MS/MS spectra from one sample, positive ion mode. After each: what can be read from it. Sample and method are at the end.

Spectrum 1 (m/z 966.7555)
    109.1014;84 C8H13+
    135.1172;167 C10H15+
    163.1486;84 C12H19+
    173.1329;626 C13H17+
    177.1642;828 C13H21+
    189.1643;321 C14H21+
    205.1955;91 C15H25+
    255.2112;128 C19H27+
    259.2426;999 C19H31+
    261.2582;229 C19H33+
    357.2428;121 C23H33O3+
    643.4727;285 C43H63O4+
    645.4901;413 C43H65O4+
    649.5205;189 C43H69O4+
Likely formula C63H96O6 ([M+NH4]+, ion C63H100NO6+). RT = 27.8 min

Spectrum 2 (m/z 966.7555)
    259.2310;95
    357.2381;14
    643.5439;282 C45H71O2+
    645.5371;999 C48H69+
    649.5736;146 C48H73+
Ion formula probably C63H100NO6+. RT = 27.8 min

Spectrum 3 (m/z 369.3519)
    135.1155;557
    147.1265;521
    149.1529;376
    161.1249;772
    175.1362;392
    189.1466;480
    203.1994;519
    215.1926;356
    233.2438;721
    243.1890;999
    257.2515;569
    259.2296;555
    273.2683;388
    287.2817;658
Ion formula probably C27H45+. A better scan would help confirm this. Some main peaks are unassigned, so the spectrum may be mixed. RT = 27.9 min

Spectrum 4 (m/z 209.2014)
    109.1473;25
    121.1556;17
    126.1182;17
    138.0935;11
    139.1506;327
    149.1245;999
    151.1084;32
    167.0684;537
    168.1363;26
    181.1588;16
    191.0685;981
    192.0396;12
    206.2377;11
Ion formula C13H25N2+; adduct and structure open. A better scan would help confirm this. Some main peaks are unassigned, so the spectrum may be mixed. RT = 27.9 min

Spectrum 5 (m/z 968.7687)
    259.2217;14
    357.2287;16
    363.2873;15
    643.5599;11
    645.5240;999 C44H69O3+
    646.5283;32
    647.5302;150
    649.5519;60
    651.6006;234
Ion formula probably C63H102NO6+. RT = 27.9 min

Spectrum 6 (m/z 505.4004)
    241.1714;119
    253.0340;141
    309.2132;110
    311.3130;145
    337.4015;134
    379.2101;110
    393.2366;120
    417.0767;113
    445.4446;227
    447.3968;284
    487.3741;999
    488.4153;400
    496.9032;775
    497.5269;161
Ion formula probably C30H53N2O4+. A better scan would help confirm this. RT = 28.1 min

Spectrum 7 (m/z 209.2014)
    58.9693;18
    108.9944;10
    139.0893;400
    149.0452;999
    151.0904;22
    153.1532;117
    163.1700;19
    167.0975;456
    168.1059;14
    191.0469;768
Ion formula C13H25N2+; adduct and structure open. A better scan would help confirm this. Some main peaks are unassigned, so the spectrum may be mixed. RT = 28.2 min

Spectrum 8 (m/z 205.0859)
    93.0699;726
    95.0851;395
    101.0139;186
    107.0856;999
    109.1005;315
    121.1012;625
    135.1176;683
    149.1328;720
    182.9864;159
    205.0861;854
Ion formula C12H13O3+; adduct and structure open. RT = 28.3 min

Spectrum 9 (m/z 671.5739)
    95.0855;19
    109.1014;25
    123.1172;15
    135.1173;35
    147.1173;53 C11H15+
    149.1329;31
    161.1329;56 C12H17+
    175.1486;31
    243.2114;20
    303.2302;999 C18H32NaO2+
    304.2337;165
    369.3527;155 C27H45+
    370.3561;39
    671.5754;801 precursor
Tentatively the lipid CE 18:2 (C45H76O2, [M+Na]+). RT = 28.3 min

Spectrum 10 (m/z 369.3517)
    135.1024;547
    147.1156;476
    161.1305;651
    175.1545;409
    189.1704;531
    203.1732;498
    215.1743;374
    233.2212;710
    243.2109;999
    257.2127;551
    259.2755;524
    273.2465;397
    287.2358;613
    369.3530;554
Ion formula probably C27H45+. Some main peaks are unassigned, so the spectrum may be mixed. RT = 28.3 min

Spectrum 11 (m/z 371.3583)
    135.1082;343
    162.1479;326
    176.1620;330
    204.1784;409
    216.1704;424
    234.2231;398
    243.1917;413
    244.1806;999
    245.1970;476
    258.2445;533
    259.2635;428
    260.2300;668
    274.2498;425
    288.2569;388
Ion formula probably C27H45+. The selected precursor is its M+2 isotope peak. RT = 28.3 min

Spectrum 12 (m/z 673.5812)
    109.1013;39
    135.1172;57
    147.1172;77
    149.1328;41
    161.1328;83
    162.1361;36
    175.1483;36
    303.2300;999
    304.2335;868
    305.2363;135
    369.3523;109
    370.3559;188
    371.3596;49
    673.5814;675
Low-mass fragments fit 161.1328 C12H17+, 147.1172 C11H15+, 135.1172 C10H15+. RT = 28.3 min

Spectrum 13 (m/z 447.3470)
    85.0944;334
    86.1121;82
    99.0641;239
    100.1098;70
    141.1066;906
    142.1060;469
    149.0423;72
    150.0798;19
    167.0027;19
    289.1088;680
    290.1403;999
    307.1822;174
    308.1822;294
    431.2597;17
Ion formula probably C28H47O4+. A better scan would help confirm this. Some main peaks are unassigned, so the spectrum may be mixed. RT = 28.4 min

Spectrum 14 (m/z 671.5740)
    95.0855;19
    109.1011;24
    121.1014;14
    123.1171;17
    135.1171;21
    147.1172;43 C11H15+
    149.1328;30
    161.1327;48 C12H17+
    175.1483;27
    215.1790;14
    243.2108;18
    303.2298;950 C18H32NaO2+
    369.3519;172 C27H45+
    671.5744;999 precursor
Tentatively the lipid CE 18:2 (C45H76O2, [M+Na]+). RT = 28.4 min

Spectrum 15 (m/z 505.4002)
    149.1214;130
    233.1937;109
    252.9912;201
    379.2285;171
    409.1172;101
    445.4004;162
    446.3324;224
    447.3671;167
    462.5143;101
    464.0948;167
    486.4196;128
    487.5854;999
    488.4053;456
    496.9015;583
Ion formula probably C30H53N2O4+. A better scan would help confirm this. RT = 28.4 min

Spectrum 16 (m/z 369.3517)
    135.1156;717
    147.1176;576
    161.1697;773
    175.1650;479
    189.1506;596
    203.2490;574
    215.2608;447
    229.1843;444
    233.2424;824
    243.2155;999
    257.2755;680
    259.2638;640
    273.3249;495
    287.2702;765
Low-mass fragments fit 147.1176 C11H15+. RT = 28.5 min

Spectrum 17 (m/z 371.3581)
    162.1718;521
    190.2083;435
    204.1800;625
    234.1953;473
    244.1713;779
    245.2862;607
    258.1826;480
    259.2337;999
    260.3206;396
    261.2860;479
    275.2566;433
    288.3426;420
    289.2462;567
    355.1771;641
Low-mass fragments fit 162.1718 C6H20N5+. RT = 28.5 min

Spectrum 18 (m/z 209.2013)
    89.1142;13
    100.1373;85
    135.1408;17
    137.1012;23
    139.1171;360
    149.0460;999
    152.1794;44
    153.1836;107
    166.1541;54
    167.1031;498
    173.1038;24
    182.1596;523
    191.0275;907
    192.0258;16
Ion formula C13H25N2+; adduct and structure open. A better scan would help confirm this. Some main peaks are unassigned, so the spectrum may be mixed. RT = 28.5 min

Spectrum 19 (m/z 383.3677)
    95.0855;65 C7H11+
    109.1013;92 C8H13+
    135.1172;147 C10H15+
    147.1172;162 C11H15+
    149.1328;82 C11H17+
    161.1328;196 C12H17+
    175.1485;96 C13H19+
    189.1642;68 C14H21+
    203.1799;65 C15H23+
    215.1799;73 C16H23+
    243.2113;79 C18H27+
    257.2269;69 C19H29+
    273.2583;66 C20H33+
    383.3676;999 precursor
Ion formula C28H47+; adduct and structure open. Class: Steroids and steroid derivatives. RT = 28.6 min.
Ranked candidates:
Campesterol, CC(C)C(C)CCC(C)C1CCC2C3CC=C4CC(O)CCC4(C)C3CCC12C as [M+H-H2O]+: 0.30
6alpha-hydroxycampestanol, CC(C)C(C)CCC(C)C1CCC2C3CC(O)C4CC(O)CCC4(C)C3CCC12C as [M+H-2H2O]+: 0.04
not listed: 0.66

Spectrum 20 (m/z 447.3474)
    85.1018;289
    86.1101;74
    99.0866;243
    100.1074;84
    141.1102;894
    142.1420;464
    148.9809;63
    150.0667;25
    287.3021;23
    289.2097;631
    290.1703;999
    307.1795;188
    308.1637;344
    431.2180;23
Ion formula probably C28H47O4+. Some main peaks are unassigned, so the spectrum may be mixed. RT = 28.7 min

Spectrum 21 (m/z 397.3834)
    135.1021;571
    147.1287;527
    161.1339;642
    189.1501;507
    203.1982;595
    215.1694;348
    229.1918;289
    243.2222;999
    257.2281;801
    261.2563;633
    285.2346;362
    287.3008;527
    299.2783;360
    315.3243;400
Ion formula probably C29H49+. Some main peaks are unassigned, so the spectrum may be mixed. RT = 28.9 min

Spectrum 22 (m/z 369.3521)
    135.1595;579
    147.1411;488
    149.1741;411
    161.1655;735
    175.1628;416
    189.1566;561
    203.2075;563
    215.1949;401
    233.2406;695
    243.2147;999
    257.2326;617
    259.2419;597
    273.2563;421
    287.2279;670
Ion formula probably C27H45+. A better scan would help confirm this. Some main peaks are unassigned, so the spectrum may be mixed. RT = 28.9 min

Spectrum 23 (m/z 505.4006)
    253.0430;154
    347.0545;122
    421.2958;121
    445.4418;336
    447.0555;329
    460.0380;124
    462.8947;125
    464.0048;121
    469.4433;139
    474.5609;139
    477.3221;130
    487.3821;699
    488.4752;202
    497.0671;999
Ion formula probably C30H53N2O4+. A better scan would help confirm this. Some main peaks are unassigned, so the spectrum may be mixed. RT = 28.9 min

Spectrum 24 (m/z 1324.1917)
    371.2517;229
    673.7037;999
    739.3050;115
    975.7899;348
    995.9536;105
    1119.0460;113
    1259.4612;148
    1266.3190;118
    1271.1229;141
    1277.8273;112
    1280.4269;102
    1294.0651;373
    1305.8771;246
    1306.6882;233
Ion formula C90H156NaO4+; adduct and structure open. Another ion of the same compound would help confirm this. RT = 29.0 min

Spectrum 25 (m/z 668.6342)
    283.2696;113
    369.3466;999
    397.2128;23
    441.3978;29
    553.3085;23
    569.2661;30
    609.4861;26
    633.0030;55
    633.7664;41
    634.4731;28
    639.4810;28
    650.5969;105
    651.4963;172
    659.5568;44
Ion formula C45H82NO2+; adduct and structure open. Some main peaks are unassigned, so the spectrum may be mixed. RT = 29.0 min

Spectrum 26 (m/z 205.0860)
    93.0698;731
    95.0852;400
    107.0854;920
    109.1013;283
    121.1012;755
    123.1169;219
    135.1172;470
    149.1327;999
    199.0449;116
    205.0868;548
Ion formula C12H13O3+; adduct and structure open. RT = 29.0 min

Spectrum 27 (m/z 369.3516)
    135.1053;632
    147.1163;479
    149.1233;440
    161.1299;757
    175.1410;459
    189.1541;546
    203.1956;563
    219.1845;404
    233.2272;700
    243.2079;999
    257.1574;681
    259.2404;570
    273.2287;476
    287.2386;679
Ion formula probably C27H45+. A better scan would help confirm this. Some main peaks are unassigned, so the spectrum may be mixed. RT = 29.0 min

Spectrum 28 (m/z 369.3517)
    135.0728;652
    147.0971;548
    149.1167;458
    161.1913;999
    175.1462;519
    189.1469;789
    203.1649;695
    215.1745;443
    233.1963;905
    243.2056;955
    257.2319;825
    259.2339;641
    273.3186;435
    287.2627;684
Ion formula probably C27H45+. A better scan would help confirm this. Some main peaks are unassigned, so the spectrum may be mixed. RT = 29.2 min

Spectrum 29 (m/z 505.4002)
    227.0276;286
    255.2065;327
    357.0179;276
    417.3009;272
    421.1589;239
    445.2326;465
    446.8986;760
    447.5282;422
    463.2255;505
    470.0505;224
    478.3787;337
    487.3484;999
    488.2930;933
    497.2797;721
Ion formula probably C30H53N2O4+. A better scan would help confirm this. RT = 29.3 min

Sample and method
Species: Homo sapiens
Mass spectrometer: LTQ Velos ETD
Clinical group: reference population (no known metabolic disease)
Material: cerebrospinal fluid
Method: lipidomics LC-MS/MS positive mode
Title: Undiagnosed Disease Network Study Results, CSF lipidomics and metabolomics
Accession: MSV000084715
